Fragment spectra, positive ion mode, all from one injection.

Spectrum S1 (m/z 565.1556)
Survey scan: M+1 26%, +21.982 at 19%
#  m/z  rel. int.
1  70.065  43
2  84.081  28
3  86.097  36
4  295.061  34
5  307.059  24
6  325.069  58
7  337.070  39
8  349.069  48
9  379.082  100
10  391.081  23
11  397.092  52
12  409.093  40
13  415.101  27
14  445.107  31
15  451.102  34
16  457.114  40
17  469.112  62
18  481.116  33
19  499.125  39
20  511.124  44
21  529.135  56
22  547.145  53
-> Mass differences fit H2O to 547.145, 2 H2O to 529.135, 3 H2O to 511.124. By mass alone: 86.097 C5H12N+, 84.081 C5H10N+, 70.065 C4H8N+. Possible markers: 86.097 (leucine or isoleucine immonium), 84.081 (lysine or pipecolate immonium), 70.065 (proline immonium). Ranked ion formulas (unconfirmed): C27H25N4O10+ (score 0.10, explains 96%). Elutes at 461 s. Collision energy 30.

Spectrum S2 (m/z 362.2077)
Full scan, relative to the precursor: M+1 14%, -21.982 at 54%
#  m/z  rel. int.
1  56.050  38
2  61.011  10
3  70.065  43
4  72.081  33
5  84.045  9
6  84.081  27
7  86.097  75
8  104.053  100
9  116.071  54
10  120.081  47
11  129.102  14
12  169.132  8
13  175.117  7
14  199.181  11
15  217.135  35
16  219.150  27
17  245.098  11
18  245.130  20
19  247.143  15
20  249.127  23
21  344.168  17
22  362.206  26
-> By mass alone: 129.102 C6H13N2O+, 120.081 C8H10N+, 116.071 C5H10NO2+, 86.097 C5H12N+, 84.081 C5H10N+, 84.045 C4H6NO+, 72.081 C4H10N+, 70.065 C4H8N+, 56.050 C3H6N+. Possible markers: 120.081 (phenylalanine immonium), 86.097 (leucine or isoleucine immonium), 84.081 (lysine or pipecolate immonium). Elutes at 462 s. Collision energy 30.

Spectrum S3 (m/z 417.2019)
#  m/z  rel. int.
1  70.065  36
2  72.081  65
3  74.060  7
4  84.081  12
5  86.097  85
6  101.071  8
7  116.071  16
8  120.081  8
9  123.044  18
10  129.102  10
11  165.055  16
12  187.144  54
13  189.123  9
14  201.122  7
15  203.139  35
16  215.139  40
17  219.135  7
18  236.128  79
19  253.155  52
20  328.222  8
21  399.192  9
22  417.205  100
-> Ranked ion formulas (unconfirmed): C22H29N2O6+ (score 0.90, explains 94%). The first would be C22H28N2O6 as [M+H]+. Under C22H29N2O6+: fragment formulas: 399.192 C22H27N2O5+, 253.155 C13H21N2O3+, 236.128 C13H18NO3+, 219.135 C9H19N2O4+, 215.139 C10H19N2O3+, 203.139 C9H19N2O3+, 189.123 C8H17N2O3+, 187.144 C9H19N2O2+, 165.055 C9H9O3+, 129.102 C6H13N2O+, 123.044 C7H7O2+, 120.081 C8H10N+, 116.071 C5H10NO2+, 101.071 C4H9N2O+, 86.097 C5H12N+, 84.081 C5H10N+, 74.060 C3H8NO+, 72.081 C4H10N+, 70.065 C4H8N+. The spectrum may be mixed. Elutes at 463 s. Collision energy 30.

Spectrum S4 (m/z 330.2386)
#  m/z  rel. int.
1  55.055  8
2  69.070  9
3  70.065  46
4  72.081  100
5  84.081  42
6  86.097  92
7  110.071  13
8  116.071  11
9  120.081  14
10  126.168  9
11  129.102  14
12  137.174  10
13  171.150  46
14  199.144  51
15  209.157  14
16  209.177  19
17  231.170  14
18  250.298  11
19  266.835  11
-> C16H32N3O4+; most likely C16H31N3O4 as [M+H]+. No structure assigned. Confidence 0.96. Elutes at 464 s. Collision energy 30.
Ranked candidates for C16H31N3O4 [M+H]+: Val-Val-Ile, CCC(C)C(NC(=O)C(NC(=O)C(N)C(C)C)C(C)C)C(=O)O 0.11 | not listed 0.89
Assigned peaks: 55.055: C4H7+ | 69.070: C5H9+ | 70.065: C4H8N+ | 72.081: C4H10N+ | 84.081: C5H10N+ | 86.097: C5H12N+ | 110.071: C5H8N3+ | 116.071: C5H10NO2+ | 120.081: C8H10N+ | 129.102: C6H13N2O+ | 171.150: C9H19N2O+ (C7H13NO3 lost) | 199.144: C10H19N2O2+ (C6H13NO2 lost) | 231.170: C11H23N2O3+ (C5H9NO lost)

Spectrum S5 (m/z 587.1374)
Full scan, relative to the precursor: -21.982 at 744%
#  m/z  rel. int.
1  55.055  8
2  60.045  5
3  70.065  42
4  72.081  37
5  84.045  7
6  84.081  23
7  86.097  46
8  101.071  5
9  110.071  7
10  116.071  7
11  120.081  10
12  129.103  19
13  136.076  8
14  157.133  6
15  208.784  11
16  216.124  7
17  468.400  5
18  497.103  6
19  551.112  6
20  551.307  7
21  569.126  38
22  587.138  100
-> Mass differences fit H2O to 569.126. By mass alone: 136.076 C8H10NO+, 129.103 C6H13N2O+, 120.081 C8H10N+, 116.071 C5H10NO2+, 110.071 C5H8N3+, 101.071 C4H9N2O+, 86.097 C5H12N+, 84.081 C5H10N+, 84.045 C4H6NO+, 72.081 C4H10N+, 70.065 C4H8N+, 60.045 C2H6NO+, 55.055 C4H7+. Possible markers: 136.076 (tyrosine immonium), 120.081 (phenylalanine immonium), 86.097 (leucine or isoleucine immonium). Elutes at 464 s. Collision energy 30.

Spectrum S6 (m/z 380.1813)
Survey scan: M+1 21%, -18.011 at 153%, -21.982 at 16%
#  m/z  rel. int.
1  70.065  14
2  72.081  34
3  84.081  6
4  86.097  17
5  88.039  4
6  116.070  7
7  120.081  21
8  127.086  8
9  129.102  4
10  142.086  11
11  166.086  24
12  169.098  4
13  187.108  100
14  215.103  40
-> [M+H]+ of C18H25N3O6; a weak lead is Asp-Val-Phe, CC(C)C(NC(=O)C(N)CC(=O)O)C(=O)NC(Cc1ccccc1)C(=O)O or something close to it. Confidence 0.67. Elutes at 465 s. Collision energy 30.
Ranked candidates for C18H25N3O6 [M+H]+: Asp-Val-Phe, CC(C)C(NC(=O)C(N)CC(=O)O)C(=O)NC(Cc1ccccc1)C(=O)O 0.67 | not listed 0.33
Assigned peaks: 70.065: C4H8N+ | 72.081: C4H10N+ | 84.081: C5H10N+ | 86.097: C5H12N+ | 116.070: C5H10NO2+ | 120.081: C8H10N+ | 127.086: C6H11N2O+ | 142.086: C7H12NO2+ | 166.086: C9H12NO2+ | 187.108: C8H15N2O3+ (C10H11NO3 lost) | 215.103: C9H15N2O4+ (C9H11NO2 lost)

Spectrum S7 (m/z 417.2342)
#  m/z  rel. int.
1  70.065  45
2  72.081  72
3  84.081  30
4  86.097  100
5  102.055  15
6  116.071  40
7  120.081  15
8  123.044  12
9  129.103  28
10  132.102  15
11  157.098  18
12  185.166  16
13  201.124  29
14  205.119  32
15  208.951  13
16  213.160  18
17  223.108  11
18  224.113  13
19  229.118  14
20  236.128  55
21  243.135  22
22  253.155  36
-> Ion formula probably C18H33N4O7+. Confidence 0.59. Elutes at 466 s. Collision energy 30.
Assigned peaks: 70.065: C4H8N+ | 72.081: C4H10N+ | 84.081: C5H10N+ | 86.097: C5H12N+ | 102.055: C4H8NO2+ | 116.071: C5H10NO2+ | 120.081: C8H10N+ | 123.044: C7H7O2+ | 129.103: C6H13N2O+ | 132.102: C6H14NO2+ | 157.098: C7H13N2O2+ | 185.166: C10H21N2O+ | 201.124: C9H17N2O3+ | 205.119: C8H17N2O4+ | 213.160: C11H21N2O2+ | 223.108: C11H15N2O3+ (C7H18N2O4 lost) | 224.113: C8H18NO6+ (C10H15N3O lost) | 229.118: C10H17N2O4+ (C8H16N2O3 lost) | 236.128: C13H18NO3+ (C5H15N3O4 lost) | 253.155: C13H21N2O3+ (C5H12N2O4 lost)

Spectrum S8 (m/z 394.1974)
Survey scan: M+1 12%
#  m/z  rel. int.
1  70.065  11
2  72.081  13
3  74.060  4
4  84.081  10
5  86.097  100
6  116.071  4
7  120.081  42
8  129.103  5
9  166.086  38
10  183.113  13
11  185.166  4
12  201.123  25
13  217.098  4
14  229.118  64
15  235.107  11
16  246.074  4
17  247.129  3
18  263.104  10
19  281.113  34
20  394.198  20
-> C19H28N3O6+; most likely C19H27N3O6 as [M+H]+. No structure assigned. Confidence 0.98. Elutes at 466 s. Collision energy 30.
Ranked candidates for C19H27N3O6 [M+H]+: Ile-Asp-Phe, CCC(C)C(N)C(=O)NC(CC(=O)O)C(=O)NC(Cc1ccccc1)C(=O)O 0.30 | Leu-Asp-Phe, CC(C)CC(N)C(=O)NC(CC(=O)O)C(=O)NC(Cc1ccccc1)C(=O)O 0.12 | not listed 0.58
Assigned peaks: 70.065: C4H8N+ | 72.081: C4H10N+ | 74.060: C3H8NO+ | 84.081: C5H10N+ | 86.097: C5H12N+ | 116.071: C5H10NO2+ | 120.081: C8H10N+ | 129.103: C6H13N2O+ | 166.086: C9H12NO2+ | 183.113: C9H15N2O2+ | 201.123: C9H17N2O3+ (C10H11NO3 lost) | 217.098: C12H13N2O2+ (C7H15NO4 lost) | 229.118: C10H17N2O4+ (C9H11NO2 lost) | 235.107: C12H15N2O3+ (C7H13NO3 lost) | 263.104: C13H15N2O4+ (C6H13NO2 lost) | 281.113: C13H17N2O5+ (C6H11NO lost) | 394.198: C19H28N3O6+ (precursor)

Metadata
Mass spectrometer: Thermo Q Exactive Orbitrap
Run type: pooled QC
Run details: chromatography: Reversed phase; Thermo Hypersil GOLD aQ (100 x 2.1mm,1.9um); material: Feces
Study: An anaerobic pathogen operates oxidative metabolism to colonize the inflamed intestine
